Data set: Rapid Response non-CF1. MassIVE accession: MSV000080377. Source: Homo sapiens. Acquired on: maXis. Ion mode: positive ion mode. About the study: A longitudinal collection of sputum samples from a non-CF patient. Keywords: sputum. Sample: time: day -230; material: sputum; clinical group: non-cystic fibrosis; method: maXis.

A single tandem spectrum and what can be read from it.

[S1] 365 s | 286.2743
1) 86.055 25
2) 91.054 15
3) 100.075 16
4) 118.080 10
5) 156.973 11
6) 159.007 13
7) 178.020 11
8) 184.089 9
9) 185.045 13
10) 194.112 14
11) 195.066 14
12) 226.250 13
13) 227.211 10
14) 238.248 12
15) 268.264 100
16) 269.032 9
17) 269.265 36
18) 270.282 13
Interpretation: Ion formula C17H36NO2+; adduct and structure open. Some main peaks are unassigned, so the spectrum may be mixed.
